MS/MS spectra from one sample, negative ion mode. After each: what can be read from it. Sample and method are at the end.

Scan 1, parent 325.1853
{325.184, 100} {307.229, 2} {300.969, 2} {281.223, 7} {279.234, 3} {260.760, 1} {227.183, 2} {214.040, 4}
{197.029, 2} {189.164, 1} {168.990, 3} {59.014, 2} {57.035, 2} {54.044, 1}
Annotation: Low-mass fragments fit 59.014 C2H3O2-, 57.035 C3H5O-. Formula: undetermined. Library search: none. The spectrum may be mixed. tR 225 s. CE 28.

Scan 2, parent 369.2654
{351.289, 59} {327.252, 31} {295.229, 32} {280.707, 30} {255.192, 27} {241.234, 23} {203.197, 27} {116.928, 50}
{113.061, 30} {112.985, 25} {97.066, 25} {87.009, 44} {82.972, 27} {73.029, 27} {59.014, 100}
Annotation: Ion formula probably C21H37O5-. The spectrum may be mixed. tR 233 s. CE 28.

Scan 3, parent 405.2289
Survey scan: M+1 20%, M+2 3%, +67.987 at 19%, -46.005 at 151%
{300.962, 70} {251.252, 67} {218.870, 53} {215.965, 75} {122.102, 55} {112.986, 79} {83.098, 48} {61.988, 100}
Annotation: Ion formula probably C23H33O6-. This ion alone may not settle the call. Some main peaks are unassigned, so the spectrum may be mixed. tR 224 s. CE 28.

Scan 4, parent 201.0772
{201.079, 72}[C9H13O5- (precursor)] {183.102, 23} {157.124, 14} {157.087, 20}[C8H13O3-] {139.113, 81} {129.985, 9} {116.929, 61} {113.062, 32}[C6H9O2-]
{103.004, 13}[C3H3O4-] {99.926, 35} {99.045, 13}[C5H7O2-] {95.050, 11}[C6H7O-] {87.009, 100}[C3H3O3-] {73.029, 10}[C3H5O2-] {59.014, 28}[C2H3O2-] {57.035, 15}[C3H5O-]
Annotation: Ion formula probably C9H13O5-. This spectrum alone may not be enough to confirm it. The spectrum may be mixed. tR 222 s. CE 28.

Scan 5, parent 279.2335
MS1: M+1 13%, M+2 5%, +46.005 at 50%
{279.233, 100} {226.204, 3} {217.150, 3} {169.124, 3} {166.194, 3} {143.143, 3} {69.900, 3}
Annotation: Ion formula probably C18H31O2-. tR 222 s. CE 28.

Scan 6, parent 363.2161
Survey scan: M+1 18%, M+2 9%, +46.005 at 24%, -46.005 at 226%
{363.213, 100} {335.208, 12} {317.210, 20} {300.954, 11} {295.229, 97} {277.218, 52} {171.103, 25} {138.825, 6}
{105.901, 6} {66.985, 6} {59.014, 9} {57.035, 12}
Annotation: Mass differences fit CH2O2 to 317.210. Low-mass fragments fit 171.103 C9H15O3-, 59.014 C2H3O2-, 57.035 C3H5O-. Formula: undetermined. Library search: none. tR 234 s. CE 28.

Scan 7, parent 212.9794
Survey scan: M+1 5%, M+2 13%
{169.123, 7} {169.088, 6} {168.990, 100}[C3F7-] {151.113, 6} {139.113, 3} {125.097, 4}
Annotation: Likely PFBA, O=C(O)C(F)(F)C(F)(F)C(F)(F)F or a close isomer (C4HF7O2, [M-H]-). Class: Alkyl halides. tR 236 s. CE 28.
Candidates for C4HF7O2 [M-H]-, with the chance of each: PFBA, O=C(O)C(F)(F)C(F)(F)C(F)(F)F 0.49; none of these 0.51

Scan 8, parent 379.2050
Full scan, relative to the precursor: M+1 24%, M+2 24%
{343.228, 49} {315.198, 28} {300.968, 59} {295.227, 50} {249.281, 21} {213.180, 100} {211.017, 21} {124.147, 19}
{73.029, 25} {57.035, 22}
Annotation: Ion formula probably C22H32ClO3-. tR 235 s. CE 28.

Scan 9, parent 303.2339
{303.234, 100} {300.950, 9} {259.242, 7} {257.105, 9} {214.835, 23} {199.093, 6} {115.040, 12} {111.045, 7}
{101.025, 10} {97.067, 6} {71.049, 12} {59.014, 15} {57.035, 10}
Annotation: Ion formula probably C20H31O2-. A better scan would help confirm this. The spectrum may be mixed. tR 224 s. CE 28.

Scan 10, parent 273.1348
{273.134, 100}[C13H21O6- (precursor)] {213.906, 35} {213.078, 78}[C10H13O5-] {184.127, 8} {169.087, 13}[C9H13O3-] {158.979, 17} {143.071, 12}[C7H11O3-] {142.149, 8}
{130.983, 8} {113.061, 10}[C6H9O2-] {99.046, 18}[C5H7O2-] {97.066, 13}[C6H9O-] {87.045, 12}[C4H7O2-] {87.009, 41}[C3H3O3-] {83.049, 8} {73.028, 9}
{59.014, 79}[C2H3O2-] {57.035, 17}[C3H5O-]
Annotation: Ion formula probably C13H21O6-. The spectrum may be mixed. tR 225 s. CE 28.

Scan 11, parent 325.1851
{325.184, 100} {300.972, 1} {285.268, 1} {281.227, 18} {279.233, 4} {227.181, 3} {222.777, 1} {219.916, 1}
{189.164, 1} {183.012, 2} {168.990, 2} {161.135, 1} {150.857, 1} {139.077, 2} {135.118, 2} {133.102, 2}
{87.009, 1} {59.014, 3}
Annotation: Ion formula probably C18H29O3S-. This spectrum alone may not be enough to confirm it. The spectrum may be mixed. tR 233 s. CE 28.

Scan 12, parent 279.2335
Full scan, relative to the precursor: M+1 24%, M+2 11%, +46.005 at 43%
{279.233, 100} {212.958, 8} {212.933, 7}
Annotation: Composition C18H31O2-; not identified further. A better scan would help confirm this. tR 231 s. CE 28.

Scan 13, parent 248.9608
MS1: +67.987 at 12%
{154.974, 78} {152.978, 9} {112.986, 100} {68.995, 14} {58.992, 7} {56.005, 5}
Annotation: Likely inorganic or metal-containing ion. tR 222 s. CE 28.

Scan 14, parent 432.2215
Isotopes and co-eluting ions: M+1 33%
{432.222, 100}[C22H35NNaO4S- (precursor)] {355.417, 3} {300.978, 7} {300.945, 3} {227.049, 4} {214.167, 3} {212.963, 15} {124.008, 99}[C2H6NO3S-]
{112.986, 6}[C2H2NaO4-] {97.066, 4} {87.009, 3} {79.957, 16}
Annotation: Ion formula probably C22H35NNaO4S-. This ion alone may not settle the call. tR 236 s. CE 28.

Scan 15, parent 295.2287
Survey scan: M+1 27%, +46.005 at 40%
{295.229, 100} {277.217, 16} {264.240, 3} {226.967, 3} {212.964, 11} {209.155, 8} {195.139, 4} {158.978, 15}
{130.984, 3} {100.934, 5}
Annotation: Composition C18H31O3-; not identified further. A better scan would help confirm this. tR 221 s. CE 28.

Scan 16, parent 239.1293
{239.126, 29}[C13H19O4- (precursor)] {195.139, 92}[C12H19O2-] {195.103, 20}[C11H15O3-] {193.956, 7} {167.144, 11}[C11H19O-] {154.063, 23}[C8H10O3-•] {151.113, 27}[C10H15O-] {137.062, 8}[C8H9O2-]
{135.082, 9}[C9H11O-] {112.986, 100} {111.046, 9}[C6H7O2-] {102.957, 7} {97.066, 6}[C6H9O-] {83.014, 8}[C4H3O2-] {68.995, 22} {59.014, 9}[C2H3O2-]
{57.035, 14}[C3H5O-]
Annotation: Ion formula probably C13H19O4-. The spectrum may be mixed. tR 221 s. CE 28.

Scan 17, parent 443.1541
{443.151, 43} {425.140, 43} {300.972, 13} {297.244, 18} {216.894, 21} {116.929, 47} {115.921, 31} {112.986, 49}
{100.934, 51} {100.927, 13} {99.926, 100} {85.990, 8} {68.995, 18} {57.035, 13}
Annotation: Ion formula probably C18H26F3O9-. This ion alone may not settle the call. Some main peaks are unassigned, so the spectrum may be mixed. The spectrum may be mixed. tR 229 s. CE 28.

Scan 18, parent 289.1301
{289.131, 100}[C13H21O7- (precursor)] {215.043, 55} {185.083, 33}[C9H13O4-] {158.978, 23} {113.062, 25}[C6H9O2-] {112.986, 61} {99.046, 21}[C5H7O2-] {97.066, 50}[C6H9O-]
{87.009, 80}[C3H3O3-] {71.013, 31}[C3H3O2-] {59.985, 23} {59.014, 67}[C2H3O2-] {57.035, 45}[C3H5O-]
Annotation: Ion formula probably C13H21O7-. A better scan would help confirm this. The spectrum may be mixed. tR 227 s. CE 28.

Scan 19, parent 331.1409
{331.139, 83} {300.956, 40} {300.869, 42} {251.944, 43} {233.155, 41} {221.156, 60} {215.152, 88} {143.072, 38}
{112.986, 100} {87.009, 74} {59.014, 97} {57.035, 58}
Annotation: Ion formula probably C15H23O8-. A better scan would help confirm this. The spectrum may be mixed. tR 224 s. CE 28.

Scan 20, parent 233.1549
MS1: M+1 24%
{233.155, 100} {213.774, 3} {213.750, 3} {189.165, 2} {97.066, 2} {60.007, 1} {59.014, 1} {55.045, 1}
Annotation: Ion formula probably C15H21O2-. tR 229 s. CE 28.

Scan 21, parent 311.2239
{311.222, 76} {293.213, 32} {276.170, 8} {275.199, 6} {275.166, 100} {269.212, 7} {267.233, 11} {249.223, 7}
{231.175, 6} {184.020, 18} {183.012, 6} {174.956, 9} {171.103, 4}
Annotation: Composition C18H31O4-; not identified further. The spectrum may be mixed. tR 224 s. CE 28.

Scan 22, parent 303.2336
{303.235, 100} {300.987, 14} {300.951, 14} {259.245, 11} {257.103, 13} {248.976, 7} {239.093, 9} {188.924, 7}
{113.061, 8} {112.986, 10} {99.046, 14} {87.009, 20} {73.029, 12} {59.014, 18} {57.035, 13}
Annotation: Ion formula probably C20H31O2-. A better scan would help confirm this. The spectrum may be mixed. tR 232 s. CE 28.

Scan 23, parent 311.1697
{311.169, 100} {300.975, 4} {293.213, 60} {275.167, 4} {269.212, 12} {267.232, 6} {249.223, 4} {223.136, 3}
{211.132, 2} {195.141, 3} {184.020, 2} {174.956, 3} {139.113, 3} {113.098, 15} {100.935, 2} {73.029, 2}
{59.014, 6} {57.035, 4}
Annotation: Low-mass fragments fit 139.113 C9H15O-, 113.098 C7H13O-, 59.014 C2H3O2-, 57.035 C3H5O-. Formula: undetermined. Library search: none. The spectrum may be mixed. tR 228 s. CE 28.

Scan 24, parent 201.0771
{201.078, 72}[C9H13O5- (precursor)] {183.103, 22} {183.066, 11}[C9H11O4-] {157.088, 27}[C8H13O3-] {139.113, 90} {116.929, 53} {113.061, 41}[C6H9O2-] {103.004, 15}[C3H3O4-]
{99.926, 29} {99.045, 16}[C5H7O2-] {87.009, 100}[C3H3O3-] {73.029, 17}[C3H5O2-] {59.014, 37}[C2H3O2-] {57.035, 20}[C3H5O-]
Annotation: Ion formula probably C9H13O5-. A better scan would help confirm this. The spectrum may be mixed. tR 231 s. CE 28.

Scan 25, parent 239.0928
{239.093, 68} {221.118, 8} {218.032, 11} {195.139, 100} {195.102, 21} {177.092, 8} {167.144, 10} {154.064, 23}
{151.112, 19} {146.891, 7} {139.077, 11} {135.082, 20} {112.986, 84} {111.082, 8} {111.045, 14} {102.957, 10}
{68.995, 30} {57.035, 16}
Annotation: Ion C12H15O5-, likely [M-H]- of C12H16O5; structure open. The spectrum may be mixed. tR 231 s. CE 28.

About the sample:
Sample origin: Mus musculus
Acquired on: Thermo Q Exactive HF hybrid Orbitrap
This injection: material: liver; medium: standard chow diet
Study: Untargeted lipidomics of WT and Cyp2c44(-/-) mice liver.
